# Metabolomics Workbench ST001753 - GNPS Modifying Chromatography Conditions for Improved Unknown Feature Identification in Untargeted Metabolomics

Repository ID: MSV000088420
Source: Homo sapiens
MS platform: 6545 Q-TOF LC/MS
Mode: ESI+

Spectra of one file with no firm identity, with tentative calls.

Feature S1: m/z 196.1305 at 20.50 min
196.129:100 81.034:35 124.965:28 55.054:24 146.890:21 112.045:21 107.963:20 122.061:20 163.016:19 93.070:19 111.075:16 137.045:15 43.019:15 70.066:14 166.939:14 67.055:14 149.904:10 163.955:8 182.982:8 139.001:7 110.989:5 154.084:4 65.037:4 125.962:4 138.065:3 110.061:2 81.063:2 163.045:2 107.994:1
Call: Neutral losses: C3H6 to 154.084. Small ions: 138.065 C6H8N3O+, 70.066 C4H8N+, 55.054 C4H7+. Often a marker: 70.066 (proline immonium); isomers are possible. Formula: undetermined. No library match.

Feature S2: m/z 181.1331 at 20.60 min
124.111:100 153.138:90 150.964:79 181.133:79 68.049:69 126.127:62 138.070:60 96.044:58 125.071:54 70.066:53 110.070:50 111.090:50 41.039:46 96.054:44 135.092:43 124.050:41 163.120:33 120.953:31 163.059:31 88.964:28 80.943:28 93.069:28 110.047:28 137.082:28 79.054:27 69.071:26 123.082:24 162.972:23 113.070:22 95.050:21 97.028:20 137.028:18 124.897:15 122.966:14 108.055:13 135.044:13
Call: Ion formula probably C10H17N2O+. Confidence 0.60.
Peak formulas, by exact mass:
- 41.039 C3H5+
- 68.049 C4H6N+
- 69.071 C5H9+
- 70.066 C4H8N+
- 79.054 C6H7+
- 93.069 C7H9+ (loss of C3H8N2O)
- 95.050 C6H7O+ (loss of C4H10N2)
- 96.044 C5H6NO+ (loss of C5H11N)
- 110.047 C5H6N2O+•
- 113.070 C5H9N2O+ (loss of C5H8)
- 124.111 C8H14N+ (loss of C2H3NO)
- 125.071 C6H9N2O+ (loss of C4H8)
- 126.127 C8H16N+ (loss of C2HNO)
- 135.092 C8H11N2+ (loss of C2H6O)
- 137.082 C8H11NO+•
- 153.138 C9H17N2+ (loss of CO)
- 181.133 C10H17N2O+ precursor

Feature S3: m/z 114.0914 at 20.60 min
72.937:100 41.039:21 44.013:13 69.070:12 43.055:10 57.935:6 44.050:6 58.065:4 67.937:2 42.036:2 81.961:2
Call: Ion formula probably C6H12NO+. The call may need more than this one scan. Much of the strong signal is not assigned to this ion.

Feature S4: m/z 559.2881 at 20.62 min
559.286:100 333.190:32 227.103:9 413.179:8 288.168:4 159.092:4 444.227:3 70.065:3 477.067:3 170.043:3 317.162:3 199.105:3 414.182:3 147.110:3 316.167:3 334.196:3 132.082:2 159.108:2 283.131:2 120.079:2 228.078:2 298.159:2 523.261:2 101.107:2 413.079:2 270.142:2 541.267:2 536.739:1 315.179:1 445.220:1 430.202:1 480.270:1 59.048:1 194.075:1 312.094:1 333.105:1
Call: Ion formula probably C27H39N6O7+. Confidence 0.76.
Peak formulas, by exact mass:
- 70.065 C4H8N+
- 101.107 C5H13N2+
- 159.092 C10H11N2+
- 283.131 C14H15N6O+
- 333.190 C16H29O7+
- 334.196 C14H28N3O6+
- 413.179 C21H25N4O5+
- 444.227 C25H28N6O2+•
- 559.286 C27H39N6O7+ precursor

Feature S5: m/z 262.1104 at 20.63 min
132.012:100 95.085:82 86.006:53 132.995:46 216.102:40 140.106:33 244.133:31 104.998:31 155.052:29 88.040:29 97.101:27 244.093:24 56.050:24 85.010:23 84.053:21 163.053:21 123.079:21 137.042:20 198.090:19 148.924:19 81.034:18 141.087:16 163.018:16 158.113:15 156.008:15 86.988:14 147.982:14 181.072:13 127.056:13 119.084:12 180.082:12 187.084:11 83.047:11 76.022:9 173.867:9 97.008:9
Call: Ranked ion formulas (unconfirmed): C11H20NO4S+ 0.53. Top candidate: [M+H]+ of C11H19NO4S. If C11H20NO4S+: fragment formulas: 155.052 C8H11OS+, 140.106 C8H14NO+, 137.042 C8H9S+, 132.995 C4H5O3S+, 132.012 C4H6NO2S+, 97.101 C7H13+, 95.085 C7H11+, 88.040 C3H6NO2+, 86.006 C3H4NS+, 85.010 C4H5S+, 76.022 C2H6NS+, 56.050 C3H6N+. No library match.

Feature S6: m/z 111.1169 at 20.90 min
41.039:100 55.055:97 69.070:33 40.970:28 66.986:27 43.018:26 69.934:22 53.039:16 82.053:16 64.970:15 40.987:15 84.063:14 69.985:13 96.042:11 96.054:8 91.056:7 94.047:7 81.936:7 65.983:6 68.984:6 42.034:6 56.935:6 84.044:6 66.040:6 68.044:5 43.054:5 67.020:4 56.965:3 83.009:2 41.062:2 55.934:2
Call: Ion formula probably C8H15+. The call may need more than this one scan. Confidence 0.84.
Peak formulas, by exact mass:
- 41.039 C3H5+ (loss of C5H10)
- 43.054 C3H7+ (loss of C5H8)
- 53.039 C4H5+ (loss of C4H10)
- 55.055 C4H7+ (loss of C4H8)
- 69.070 C5H9+ (loss of C3H6)

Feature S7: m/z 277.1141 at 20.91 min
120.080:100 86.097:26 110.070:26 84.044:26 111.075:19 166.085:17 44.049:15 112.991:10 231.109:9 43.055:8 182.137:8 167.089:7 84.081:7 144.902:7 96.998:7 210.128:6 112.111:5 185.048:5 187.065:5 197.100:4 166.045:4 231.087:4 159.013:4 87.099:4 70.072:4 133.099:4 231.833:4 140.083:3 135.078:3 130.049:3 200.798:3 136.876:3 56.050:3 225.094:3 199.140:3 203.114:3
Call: Small ions: 120.080 C8H10N+, 112.111 C7H14N+, 84.081 C5H10N+, 84.044 C4H6NO+, 44.049 C2H6N+. Often a marker: 120.080 (phenylalanine immonium), 84.044 (glutamate or glutamine fragment); isomers are possible. Ranked ion formulas (unconfirmed): C9H17N4O6+ 0.13. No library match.

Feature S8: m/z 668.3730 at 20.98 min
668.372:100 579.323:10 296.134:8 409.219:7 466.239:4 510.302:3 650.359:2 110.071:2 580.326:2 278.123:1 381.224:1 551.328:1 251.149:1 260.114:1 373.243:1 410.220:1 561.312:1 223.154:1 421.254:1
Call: C29H50N9O9+; most likely C29H49N9O9 as [M+H]+. No structure assigned. Likely class: Polypeptides. Confidence 0.87.
Peak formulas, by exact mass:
- 110.071 C5H8N3+
- 373.243 C17H33N4O5+
- 466.239 C20H32N7O6+
- 510.302 C23H40N7O6+
- 551.328 C25H43N8O6+
- 561.312 C26H41N8O6+
- 579.323 C26H43N8O7+ (loss of C3H7NO2)
- 650.359 C29H48N9O8+ (loss of H2O)
- 668.372 C29H50N9O9+ precursor
